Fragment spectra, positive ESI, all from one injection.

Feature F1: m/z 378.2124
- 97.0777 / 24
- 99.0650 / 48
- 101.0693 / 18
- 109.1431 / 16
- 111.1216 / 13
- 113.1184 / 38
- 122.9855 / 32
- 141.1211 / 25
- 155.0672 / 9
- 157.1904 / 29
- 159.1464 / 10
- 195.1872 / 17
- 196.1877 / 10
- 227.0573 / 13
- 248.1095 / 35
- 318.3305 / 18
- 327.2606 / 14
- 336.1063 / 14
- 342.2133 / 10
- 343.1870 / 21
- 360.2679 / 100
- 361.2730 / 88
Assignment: Ion formula probably C17H32NO8+. A better scan would help confirm this. It comes off at 490 s.

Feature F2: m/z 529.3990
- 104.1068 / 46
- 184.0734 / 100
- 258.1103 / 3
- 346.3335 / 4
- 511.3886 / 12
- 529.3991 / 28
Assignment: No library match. Candidate ion formulas, none certain: C32H53N2O4+ 0.82; C25H58N2O7P+ 0.15. If right, neutral C32H52N2O4, [M+H]+. Assuming C32H53N2O4+: assigned ions: 511.3886 C32H51N2O3+, 104.1068 C5H14NO+. Mass differences fit H2O to 511.3886. It comes off at 464 s.

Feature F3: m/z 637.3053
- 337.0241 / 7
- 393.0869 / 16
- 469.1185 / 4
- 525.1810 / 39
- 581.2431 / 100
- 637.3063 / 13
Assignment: Ion formula probably C33H51O8P2+. Another ion of the same compound would help confirm this. It comes off at 476 s.

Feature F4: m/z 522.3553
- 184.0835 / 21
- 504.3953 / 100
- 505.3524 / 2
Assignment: Ion formula C26H53NO7P+; adduct and structure open. A better scan would help confirm this. Much of the strong signal is not assigned to this ion. It comes off at 496 s.

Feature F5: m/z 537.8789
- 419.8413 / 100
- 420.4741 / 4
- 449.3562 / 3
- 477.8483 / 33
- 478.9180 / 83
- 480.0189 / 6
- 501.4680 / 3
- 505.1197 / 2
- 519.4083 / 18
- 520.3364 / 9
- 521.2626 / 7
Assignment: Reads as inorganic or metal-containing ion. A better scan would help confirm this. It comes off at 444 s.

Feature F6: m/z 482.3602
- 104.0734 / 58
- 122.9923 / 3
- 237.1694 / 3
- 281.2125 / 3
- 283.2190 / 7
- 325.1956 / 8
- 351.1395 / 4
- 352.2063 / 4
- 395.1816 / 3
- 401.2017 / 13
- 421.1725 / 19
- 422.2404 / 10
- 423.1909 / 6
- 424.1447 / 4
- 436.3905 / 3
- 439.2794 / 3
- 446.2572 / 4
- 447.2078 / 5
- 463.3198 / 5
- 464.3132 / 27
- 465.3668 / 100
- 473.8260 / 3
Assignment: Ion formula C24H53NO6P+; adduct and structure open. A better scan would help confirm this. Much of the strong signal is not assigned to this ion. It comes off at 509 s.

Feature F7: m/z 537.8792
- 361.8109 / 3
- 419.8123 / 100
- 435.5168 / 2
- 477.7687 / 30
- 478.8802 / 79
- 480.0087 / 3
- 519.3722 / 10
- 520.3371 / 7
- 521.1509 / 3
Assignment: Reads as inorganic or metal-containing ion. It comes off at 501 s.

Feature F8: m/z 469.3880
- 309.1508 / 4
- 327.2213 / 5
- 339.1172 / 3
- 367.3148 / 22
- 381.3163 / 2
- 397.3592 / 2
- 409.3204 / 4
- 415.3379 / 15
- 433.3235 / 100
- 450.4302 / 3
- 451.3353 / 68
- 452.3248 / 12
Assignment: Ion formula probably C28H53O5+. A better scan would help confirm this. Much of the strong signal is not assigned to this ion. It comes off at 450 s.

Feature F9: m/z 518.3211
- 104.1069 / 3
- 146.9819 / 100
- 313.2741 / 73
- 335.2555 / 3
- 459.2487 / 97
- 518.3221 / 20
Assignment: Fragments: 459.2487 C21H41NaO7P+, 313.2741 C19H37O3+, 146.9819 C2H5NaO4P+. Tentatively the lipid LPC 16:0 (C24H50NO7P, [M+Na]+). It comes off at 437 s.

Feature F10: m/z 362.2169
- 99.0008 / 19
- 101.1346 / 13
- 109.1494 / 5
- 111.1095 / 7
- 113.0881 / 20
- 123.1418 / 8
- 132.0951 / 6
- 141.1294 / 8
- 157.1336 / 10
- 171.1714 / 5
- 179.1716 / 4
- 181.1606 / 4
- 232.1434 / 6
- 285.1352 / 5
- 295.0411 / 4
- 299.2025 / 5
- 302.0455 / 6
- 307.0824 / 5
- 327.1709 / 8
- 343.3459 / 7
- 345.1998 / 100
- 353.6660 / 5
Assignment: Ion formula C17H32NO7+; adduct and structure open. A better scan would help confirm this. It comes off at 445 s.

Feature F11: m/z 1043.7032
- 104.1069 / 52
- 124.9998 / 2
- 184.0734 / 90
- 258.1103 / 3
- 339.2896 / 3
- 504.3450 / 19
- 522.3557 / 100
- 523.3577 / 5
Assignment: Ion formula C52H105N2O14P2+; adduct and structure open. It comes off at 470 s.

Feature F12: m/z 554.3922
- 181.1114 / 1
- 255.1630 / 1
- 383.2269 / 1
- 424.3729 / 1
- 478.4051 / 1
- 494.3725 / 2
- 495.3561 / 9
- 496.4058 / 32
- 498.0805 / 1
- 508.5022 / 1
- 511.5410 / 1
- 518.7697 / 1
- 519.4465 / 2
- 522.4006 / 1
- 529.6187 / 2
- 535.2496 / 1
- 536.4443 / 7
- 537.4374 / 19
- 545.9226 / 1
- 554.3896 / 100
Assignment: Ion formula probably C26H57N3O7P+. A better scan would help confirm this. It comes off at 465 s.

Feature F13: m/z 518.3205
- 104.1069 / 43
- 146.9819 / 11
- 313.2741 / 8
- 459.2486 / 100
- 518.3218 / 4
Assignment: Peaks explained: 459.2486 C21H41NaO7P+, 146.9819 C2H5NaO4P+, 104.1069 C5H14NO+. Likely the lipid LPC 16:0 (C24H50NO7P, [M+Na]+). It comes off at 462 s.

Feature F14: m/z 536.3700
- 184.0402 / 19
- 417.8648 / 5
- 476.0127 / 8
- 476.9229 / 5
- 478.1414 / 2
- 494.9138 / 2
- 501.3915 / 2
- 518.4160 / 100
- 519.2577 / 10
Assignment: Ion formula probably C27H55NO7P+. A better scan would help confirm this. Much of the strong signal is not assigned to this ion. It comes off at 515 s.

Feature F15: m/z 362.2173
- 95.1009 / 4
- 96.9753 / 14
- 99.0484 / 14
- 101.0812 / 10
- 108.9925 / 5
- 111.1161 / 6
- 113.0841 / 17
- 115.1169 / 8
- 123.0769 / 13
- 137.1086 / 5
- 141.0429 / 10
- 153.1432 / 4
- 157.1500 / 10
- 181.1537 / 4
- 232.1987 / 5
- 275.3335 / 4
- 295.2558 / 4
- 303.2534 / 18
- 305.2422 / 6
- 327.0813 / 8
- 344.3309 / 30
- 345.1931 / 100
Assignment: Ion formula C17H32NO7+; adduct and structure open. A better scan would help confirm this. It comes off at 500 s.

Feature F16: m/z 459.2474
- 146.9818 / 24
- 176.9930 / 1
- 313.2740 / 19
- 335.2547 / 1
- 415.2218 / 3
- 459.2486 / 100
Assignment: Fragments: 415.2218 C19H37NaO6P+, 313.2740 C19H37O3+, 146.9818 C2H5NaO4P+. [M+Na]+ of C21H41O7P; a weak lead is C=COP(=O)(O)OCC(O)COC(=O)CCCCCCCCCCCCCCC or something close to it. Class: Glycerophospholipids. It comes off at 460 s.
Candidates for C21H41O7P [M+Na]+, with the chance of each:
  C=COP(=O)(O)OCC(O)COC(=O)CCCCCCCCCCCCCCC, p=0.25
  CCCCCCCCCCCCCCCC(=O)OCC(O)COP1(=O)OCCO1 (in silico), p=0.10
  not listed, p=0.65

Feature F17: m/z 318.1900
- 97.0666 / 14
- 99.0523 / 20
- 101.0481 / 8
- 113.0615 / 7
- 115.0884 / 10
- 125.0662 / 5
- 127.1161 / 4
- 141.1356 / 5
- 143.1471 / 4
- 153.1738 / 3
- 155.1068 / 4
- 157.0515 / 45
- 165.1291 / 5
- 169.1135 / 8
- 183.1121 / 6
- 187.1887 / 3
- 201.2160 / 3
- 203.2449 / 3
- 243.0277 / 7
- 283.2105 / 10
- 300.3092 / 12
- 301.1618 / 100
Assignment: Ion formula probably C15H28NO6+. A better scan would help confirm this. It comes off at 509 s.

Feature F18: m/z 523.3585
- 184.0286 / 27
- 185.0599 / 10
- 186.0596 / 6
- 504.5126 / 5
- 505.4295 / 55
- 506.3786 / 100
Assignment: Ion formula C26H53NO7P+; adduct and structure open. The selected precursor is its M+1 isotope peak. It comes off at 469 s.

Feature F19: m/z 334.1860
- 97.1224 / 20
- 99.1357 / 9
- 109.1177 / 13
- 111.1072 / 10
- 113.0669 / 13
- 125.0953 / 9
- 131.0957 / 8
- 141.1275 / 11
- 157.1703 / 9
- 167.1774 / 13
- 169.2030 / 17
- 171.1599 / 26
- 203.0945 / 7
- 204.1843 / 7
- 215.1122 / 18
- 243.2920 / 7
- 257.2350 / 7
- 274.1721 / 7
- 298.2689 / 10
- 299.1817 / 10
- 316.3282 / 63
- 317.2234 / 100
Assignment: Ion formula C15H28NO7+; adduct and structure open. A better scan would help confirm this. It comes off at 435 s.

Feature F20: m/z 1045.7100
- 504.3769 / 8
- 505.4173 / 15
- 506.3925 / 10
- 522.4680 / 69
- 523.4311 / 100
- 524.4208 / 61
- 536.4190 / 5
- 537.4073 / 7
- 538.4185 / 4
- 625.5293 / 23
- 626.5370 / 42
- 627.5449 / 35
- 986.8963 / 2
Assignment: Ion formula C52H105N2O14P2+; adduct and structure open. The selected precursor is its M+2 isotope peak. It comes off at 474 s.

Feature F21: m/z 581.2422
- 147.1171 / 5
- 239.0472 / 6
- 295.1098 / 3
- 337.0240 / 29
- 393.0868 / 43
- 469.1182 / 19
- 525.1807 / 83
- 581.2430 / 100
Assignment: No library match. Candidate ion formulas, none certain: C29H43O8P2+ 0.21. Mass differences fit C4H8 to 525.1807. Fragments with one fitting formula: 147.1171 C11H15+. It comes off at 479 s.

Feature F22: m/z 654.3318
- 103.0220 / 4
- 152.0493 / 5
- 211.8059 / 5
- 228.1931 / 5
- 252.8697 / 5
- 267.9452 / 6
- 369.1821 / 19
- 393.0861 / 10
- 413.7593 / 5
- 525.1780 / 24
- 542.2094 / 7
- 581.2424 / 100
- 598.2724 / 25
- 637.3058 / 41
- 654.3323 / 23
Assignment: Peaks explained: 637.3058 C33H51O8P2+, 581.2424 C29H43O8P2+, 525.1780 C25H35O8P2+, 393.0861 C15H23O8P2+, 369.1821 C19H30O5P+, 152.0493 C11H6N+. Ion formula probably C33H54NO8P2+. It comes off at 477 s.
Candidates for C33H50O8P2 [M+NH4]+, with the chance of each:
  CC(C)(C)c1ccc(OP2(=O)OCC3(CO2)COP(=O)(Oc2ccc(C(C)(C)C)cc2C(C)(C)C)OC3)c(C(C)(C)C)c1, p=0.33
  not listed, p=0.67

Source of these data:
Species: Homo sapiens
Acquired on: LTQ Velos ETD
Study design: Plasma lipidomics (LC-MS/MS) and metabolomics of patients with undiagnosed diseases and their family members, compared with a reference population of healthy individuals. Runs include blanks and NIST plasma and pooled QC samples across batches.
Run details: method: LC-MS/MS lipidomics, positive mode; clinical group: undiagnosed disease network participant (proband or relative); material: blood plasma
Project: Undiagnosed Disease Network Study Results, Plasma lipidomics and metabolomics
